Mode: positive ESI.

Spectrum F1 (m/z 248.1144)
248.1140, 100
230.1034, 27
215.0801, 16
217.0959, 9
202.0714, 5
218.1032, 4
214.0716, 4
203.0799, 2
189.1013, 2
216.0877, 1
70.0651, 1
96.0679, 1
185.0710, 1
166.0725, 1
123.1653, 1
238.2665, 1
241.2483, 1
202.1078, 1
Precursor loses H2O to 230.1034, CH2O to 218.1032. Likely formula C11H13N5O2 ([M+H]+, ion C11H14N5O2+). (p = 0.77). tR 3.0 min.
Structure candidates for C11H13N5O2 [M+H]+, most likely first: CC(CO)c1cn2c3nc[nH]c3c(=O)n(C)c2n1 (in silico): 17%; other: 83%

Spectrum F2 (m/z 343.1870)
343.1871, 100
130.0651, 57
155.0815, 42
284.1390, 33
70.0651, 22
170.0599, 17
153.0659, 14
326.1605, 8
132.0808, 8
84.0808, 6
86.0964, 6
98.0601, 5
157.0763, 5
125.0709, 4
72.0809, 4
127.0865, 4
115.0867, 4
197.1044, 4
Precursor loses NH3 to 326.1605. Fragments: 155.0815 C7H11N2O2+, 130.0651 C9H8N+. Tentatively NC(N)=NCCCC1NC(=O)C(Cc2c[nH]c3ccccc23)NC1=O or a related isomer (C17H22N6O2, [M+H]+). (p = 0.60). tR 3.0 min.
Structure candidates for C17H22N6O2 [M+H]+, most likely first: NC(N)=NCCCC1NC(=O)C(Cc2c[nH]c3ccccc23)NC1=O: 60%; other: 40%

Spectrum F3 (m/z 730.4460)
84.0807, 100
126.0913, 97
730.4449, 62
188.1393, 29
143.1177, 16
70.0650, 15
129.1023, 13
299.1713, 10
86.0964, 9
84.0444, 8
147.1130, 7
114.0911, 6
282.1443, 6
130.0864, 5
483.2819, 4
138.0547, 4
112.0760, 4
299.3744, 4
Low-mass fragments fit 143.1177 C7H15N2O+, 129.1023 C6H13N2O+, 126.0913 C7H12NO+, 84.0807 C5H10N+, 70.0650 C4H8N+. tR 3.1 min.

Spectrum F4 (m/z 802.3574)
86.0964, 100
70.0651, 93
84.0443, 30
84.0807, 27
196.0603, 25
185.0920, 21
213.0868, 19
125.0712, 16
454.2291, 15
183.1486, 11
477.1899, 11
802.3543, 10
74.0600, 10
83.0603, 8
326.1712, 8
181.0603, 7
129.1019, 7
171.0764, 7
Likely formula C32H51N9O15 ([M+H]+, ion C32H52N9O15+). (p = 0.73). tR 3.2 min.
Structure candidates for C32H51N9O15 [M+H]+, most likely first: CCC(C)C(NC(=O)C1CCCN1C(=O)C(N)CC(=O)O)C(=O)NC(CCC(N)=O)C(=O)NC(CC(N)=O)C(=O)NC(C(=O)NC(CC(=O)O)C(=O)O)C(C)O (in silico): 17%; other: 83%

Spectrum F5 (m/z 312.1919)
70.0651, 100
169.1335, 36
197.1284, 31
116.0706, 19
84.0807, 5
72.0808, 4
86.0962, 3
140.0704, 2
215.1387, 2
Tentatively Pro-Val-Pro, CC(C)C(NC(=O)C1CCCN1)C(=O)N1CCCC1C(=O)O or a related isomer (C15H25N3O4, [M+H]+). Likely class: Carboxylic acids and derivatives. (p = 0.64). tR 3.2 min.
Structure candidates for C15H25N3O4 [M+H]+, most likely first: Pro-Val-Pro, CC(C)C(NC(=O)C1CCCN1)C(=O)N1CCCC1C(=O)O: 64%; Val-pro-pro, CC(C)C(N)C(=O)N1CCCC1C(=O)N1CCCC1C(=O)O: 6%; other: 30%

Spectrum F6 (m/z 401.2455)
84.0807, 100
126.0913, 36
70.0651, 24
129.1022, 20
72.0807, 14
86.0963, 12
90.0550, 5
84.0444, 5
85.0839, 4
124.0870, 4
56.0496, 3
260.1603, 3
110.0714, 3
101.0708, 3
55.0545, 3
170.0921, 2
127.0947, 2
Low-mass fragments fit 129.1022 C6H13N2O+, 126.0913 C7H12NO+, 84.0807 C5H10N+, 72.0807 C4H10N+, 70.0651 C4H8N+. tR 3.2 min.

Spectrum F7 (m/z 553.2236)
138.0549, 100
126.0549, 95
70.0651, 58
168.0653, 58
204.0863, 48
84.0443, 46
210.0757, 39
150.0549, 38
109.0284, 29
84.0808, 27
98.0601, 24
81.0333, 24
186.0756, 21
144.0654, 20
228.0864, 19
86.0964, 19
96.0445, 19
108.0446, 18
Fragment formulas: 204.0863 C8H14NO5+, 168.0653 C8H10NO3+, 138.0549 C7H8NO2+, 126.0549 C6H8NO2+, 84.0443 C4H6NO+, 70.0651 C4H8N+. Likely formula C22H36N2O14 ([M+H]+, ion C22H37N2O14+). Likely class: Organooxygen compounds. (p = 0.80). tR 3.2 min.
Structure candidates for C22H36N2O14 [M+H]+, most likely first: COC(=O)C(C)OC1C(NC(C)=O)C(O)OC(COC(C)=O)C1OC1OC(CO)C(O)C(O)C1NC(C)=O (in silico): 15%; other: 85%

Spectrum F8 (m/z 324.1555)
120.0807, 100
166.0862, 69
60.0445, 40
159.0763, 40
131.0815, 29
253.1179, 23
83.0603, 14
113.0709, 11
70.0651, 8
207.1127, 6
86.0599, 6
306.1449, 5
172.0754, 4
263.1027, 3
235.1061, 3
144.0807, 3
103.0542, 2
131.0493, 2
Fragments: 166.0862 C9H12NO2+, 159.0763 C6H11N2O3+, 120.0807 C8H10N+, 60.0445 C2H6NO+. Likely Ala-Ser-Phe, CC(N)C(=O)NC(CO)C(=O)NC(Cc1ccccc1)C(=O)O or a close isomer (C15H21N3O5, [M+H]+). (p = 0.77). tR 3.2 min.
Structure candidates for C15H21N3O5 [M+H]+, most likely first: Ala-Ser-Phe, CC(N)C(=O)NC(CO)C(=O)NC(Cc1ccccc1)C(=O)O: 77%; other: 23%

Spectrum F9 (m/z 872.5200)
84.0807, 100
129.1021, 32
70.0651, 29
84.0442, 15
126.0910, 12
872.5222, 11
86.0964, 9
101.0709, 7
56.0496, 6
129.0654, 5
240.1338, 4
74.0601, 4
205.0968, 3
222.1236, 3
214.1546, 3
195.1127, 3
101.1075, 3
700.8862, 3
Ion formula probably C38H70N11O12+. Another ion of the same compound would help confirm this. (p = 0.68). tR 3.3 min.

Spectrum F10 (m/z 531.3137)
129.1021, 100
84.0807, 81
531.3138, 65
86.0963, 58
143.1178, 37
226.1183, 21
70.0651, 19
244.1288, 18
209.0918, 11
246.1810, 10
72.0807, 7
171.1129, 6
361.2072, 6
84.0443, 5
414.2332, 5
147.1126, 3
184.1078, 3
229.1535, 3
Fragment formulas: 129.1021 C6H13N2O+, 86.0963 C5H12N+, 84.0807 C5H10N+. Likely formula C23H42N6O8 ([M+H]+, ion C23H43N6O8+). (p = 0.82). tR 3.3 min.
Structure candidates for C23H42N6O8 [M+H]+, most likely first: CC(C)CC(NC(=O)CN)C(=O)NC(CC(=O)O)C(=O)NC(CCCCN)C(=O)NC(C(=O)O)C(C)C (in silico): 15%; other: 85%

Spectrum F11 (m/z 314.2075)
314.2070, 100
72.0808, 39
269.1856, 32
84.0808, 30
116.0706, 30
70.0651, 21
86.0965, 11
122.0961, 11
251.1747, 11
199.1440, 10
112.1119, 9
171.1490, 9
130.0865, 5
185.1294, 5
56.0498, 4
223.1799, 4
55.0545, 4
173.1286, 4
Precursor loses CH3NO to 269.1856. The ion is C15H28N3O4+. This scan alone may not settle the call. (p = 0.96). tR 3.3 min.

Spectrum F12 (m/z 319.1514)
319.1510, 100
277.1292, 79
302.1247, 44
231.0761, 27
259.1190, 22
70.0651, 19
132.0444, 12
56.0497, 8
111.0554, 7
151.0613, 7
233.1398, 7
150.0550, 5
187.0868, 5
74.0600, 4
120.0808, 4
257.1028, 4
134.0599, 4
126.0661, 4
Precursor loses NH3 to 302.1247. Ion formula probably C14H19N6O3+. This scan alone may not settle the call. (p = 0.74). tR 3.3 min.

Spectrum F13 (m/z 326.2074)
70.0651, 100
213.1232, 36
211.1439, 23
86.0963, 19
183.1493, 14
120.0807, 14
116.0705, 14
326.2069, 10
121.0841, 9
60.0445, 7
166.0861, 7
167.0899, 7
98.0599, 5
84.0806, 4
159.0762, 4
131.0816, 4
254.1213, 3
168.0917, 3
Assigned ions: 213.1232 C10H17N2O3+, 211.1439 C11H19N2O2+, 183.1493 C10H19N2O+, 120.0807 C8H10N+, 86.0963 C5H12N+, 70.0651 C4H8N+. Tentatively Ile-Pro-Pro, CCC(C)C(N)C(=O)N1CCCC1C(=O)N1CCCC1C(=O)O or a related isomer (C16H27N3O4, [M+H]+). Likely class: Polypeptides. (p = 0.55). tR 3.3 min.
Structure candidates for C16H27N3O4 [M+H]+, most likely first: Ile-Pro-Pro, CCC(C)C(N)C(=O)N1CCCC1C(=O)N1CCCC1C(=O)O: 55%; Leu-Pro-Pro, CC(C)CC(N)C(=O)N1CCCC1C(=O)N1CCCC1C(=O)O: 13%; other: 32%

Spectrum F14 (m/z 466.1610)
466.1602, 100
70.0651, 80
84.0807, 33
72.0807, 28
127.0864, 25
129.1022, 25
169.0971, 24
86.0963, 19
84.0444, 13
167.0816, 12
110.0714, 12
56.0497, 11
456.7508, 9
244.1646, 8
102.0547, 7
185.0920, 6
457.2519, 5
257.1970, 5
Tentative formulas, best first: C24H24N3O7+ 0.65. The first would be C24H23N3O7 as [M+H]+. Assuming C24H24N3O7+: peaks explained: 84.0807 C5H10N+, 72.0807 C4H10N+, 70.0651 C4H8N+. tR 3.3 min.

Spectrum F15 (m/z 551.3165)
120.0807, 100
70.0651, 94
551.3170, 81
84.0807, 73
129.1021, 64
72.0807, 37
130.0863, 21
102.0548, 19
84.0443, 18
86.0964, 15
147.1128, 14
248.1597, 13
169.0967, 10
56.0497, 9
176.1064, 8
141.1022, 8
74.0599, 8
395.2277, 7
Likely formula C26H42N6O7 ([M+H]+, ion C26H43N6O7+). This scan alone may not settle the call. (p = 0.83). tR 3.4 min.
Structure candidates for C26H42N6O7 [M+H]+, most likely first: CC(C)C(NC(=O)CN)C(=O)NC(Cc1ccccc1)C(=O)NC(C(=O)NC(CCCCN)C(=O)O)C(C)O (in silico): 16%; other: 84%

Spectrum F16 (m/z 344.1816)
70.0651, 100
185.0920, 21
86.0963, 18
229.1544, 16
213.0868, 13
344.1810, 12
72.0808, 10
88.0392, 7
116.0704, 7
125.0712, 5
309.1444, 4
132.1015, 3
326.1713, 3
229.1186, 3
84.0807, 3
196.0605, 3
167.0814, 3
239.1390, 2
Fragments: 185.0920 C8H13N2O3+, 70.0651 C4H8N+. Tentatively Asp-Pro-Ile, CCC(C)C(NC(=O)C1CCCN1C(=O)C(N)CC(=O)O)C(=O)O or a related isomer (C15H25N3O6, [M+H]+). (p = 0.52). tR 3.4 min.
Structure candidates for C15H25N3O6 [M+H]+, most likely first: Asp-Pro-Ile, CCC(C)C(NC(=O)C1CCCN1C(=O)C(N)CC(=O)O)C(=O)O: 24%; Asp-Pro-Leu, CC(C)CC(NC(=O)C1CCCN1C(=O)C(N)CC(=O)O)C(=O)O: 16%; other: 60%

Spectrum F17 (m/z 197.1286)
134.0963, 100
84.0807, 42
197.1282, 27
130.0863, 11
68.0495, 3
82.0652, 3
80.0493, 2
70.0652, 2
Tentatively alpha-Amino-1H-pyrrole-1-hexanoic acid, NC(CCCCn1cccc1)C(=O)O (C10H16N2O2, [M+H]+). (p = 0.62). tR 3.4 min.
Structure candidates for C10H16N2O2 [M+H]+, most likely first: alpha-Amino-1H-pyrrole-1-hexanoic acid, NC(CCCCn1cccc1)C(=O)O: 62%; Amyclenomycin, NC1C=CC(CCC(N)C(=O)O)C=C1: 3%; other: 35%

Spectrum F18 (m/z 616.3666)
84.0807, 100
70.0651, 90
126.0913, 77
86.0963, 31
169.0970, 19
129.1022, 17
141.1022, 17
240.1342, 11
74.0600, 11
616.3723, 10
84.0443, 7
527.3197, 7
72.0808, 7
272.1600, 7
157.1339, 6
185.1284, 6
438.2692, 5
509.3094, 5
Assigned ions: 126.0913 C7H12NO+, 84.0807 C5H10N+, 70.0651 C4H8N+. Likely formula C27H49N7O9 ([M+H]+, ion C27H50N7O9+). (p = 0.85). tR 3.4 min.

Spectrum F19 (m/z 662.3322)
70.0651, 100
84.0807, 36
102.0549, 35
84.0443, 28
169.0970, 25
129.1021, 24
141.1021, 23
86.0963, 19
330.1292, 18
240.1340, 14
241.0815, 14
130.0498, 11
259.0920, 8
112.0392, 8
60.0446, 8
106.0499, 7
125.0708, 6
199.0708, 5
Likely formula C27H47N7O12 ([M+H]+, ion C27H48N7O12+). This scan alone may not settle the call. (p = 0.72). tR 3.4 min.
Structure candidates for C27H47N7O12 [M+H]+, most likely first: CC(C)C(NC(=O)C(CCC(=O)O)NC(=O)C(NC(=O)C(NC(=O)C(NC(=O)C(N)CC(N)=O)C(C)C)C(C)O)C(C)O)C(=O)O (in silico): 14%; other: 86%

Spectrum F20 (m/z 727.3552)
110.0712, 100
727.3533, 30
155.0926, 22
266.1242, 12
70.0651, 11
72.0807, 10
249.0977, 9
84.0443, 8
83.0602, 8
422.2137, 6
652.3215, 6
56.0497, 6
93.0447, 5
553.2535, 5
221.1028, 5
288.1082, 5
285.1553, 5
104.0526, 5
Likely formula C30H50N10O9S ([M+H]+, ion C30H51N10O9S+). (p = 0.87). tR 3.4 min.

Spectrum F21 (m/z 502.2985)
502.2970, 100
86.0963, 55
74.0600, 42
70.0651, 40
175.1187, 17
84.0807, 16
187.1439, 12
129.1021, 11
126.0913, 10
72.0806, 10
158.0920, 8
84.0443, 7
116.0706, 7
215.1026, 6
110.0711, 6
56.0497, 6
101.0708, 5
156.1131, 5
Peaks explained: 86.0963 C5H12N+, 74.0600 C3H8NO+. Likely formula C21H39N7O7 ([M+H]+, ion C21H40N7O7+). (p = 0.90). tR 3.5 min.

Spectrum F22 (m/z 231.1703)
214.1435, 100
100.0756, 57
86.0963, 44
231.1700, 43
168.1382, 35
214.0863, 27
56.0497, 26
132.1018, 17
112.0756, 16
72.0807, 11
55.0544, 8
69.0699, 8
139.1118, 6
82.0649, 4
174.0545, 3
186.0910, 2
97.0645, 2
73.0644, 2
Precursor loses NH3 to 214.1435. Tentatively 2-(5-aminopentanoylamino)-4-methylpentanoic acid, CC(C)CC(NC(=O)CCCCN)C(=O)O or a related isomer (C11H22N2O3, [M+H]+). Likely class: Carboxylic acids and derivatives. (p = 0.55). tR 3.5 min.
Structure candidates for C11H22N2O3 [M+H]+, most likely first: 2-(5-aminopentanoylamino)-4-methylpentanoic acid, CC(C)CC(NC(=O)CCCCN)C(=O)O: 55%; other: 45%

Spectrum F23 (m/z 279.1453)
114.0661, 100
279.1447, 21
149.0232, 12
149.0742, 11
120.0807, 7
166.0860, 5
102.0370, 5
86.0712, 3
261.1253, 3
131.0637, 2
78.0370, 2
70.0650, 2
Ion formula probably C13H19N4O3+. (p = 0.69). tR 3.5 min.

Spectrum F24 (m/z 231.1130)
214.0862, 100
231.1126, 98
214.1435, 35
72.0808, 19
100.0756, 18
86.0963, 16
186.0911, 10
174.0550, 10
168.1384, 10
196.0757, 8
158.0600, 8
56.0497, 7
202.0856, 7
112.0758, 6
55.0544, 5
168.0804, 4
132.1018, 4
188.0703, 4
Precursor loses NH3 to 214.0862. Likely formula C13H14N2O2 ([M+H]+, ion C13H15N2O2+). (p = 0.90). tR 3.5 min.

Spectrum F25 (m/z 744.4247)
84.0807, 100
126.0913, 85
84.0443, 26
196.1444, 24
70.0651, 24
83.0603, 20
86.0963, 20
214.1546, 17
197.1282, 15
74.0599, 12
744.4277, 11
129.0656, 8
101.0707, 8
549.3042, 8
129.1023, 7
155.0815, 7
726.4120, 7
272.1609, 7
Ion formula probably C32H58N9O11+. (p = 0.55). tR 3.5 min.

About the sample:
Organism or sample type: Mus musculus
MS platform: Q Exactive
Extract: 70% methanol
Material: cecum
Genotype: Baat knockout
Data set: BAAT knockout mouse metabolome
MassIVE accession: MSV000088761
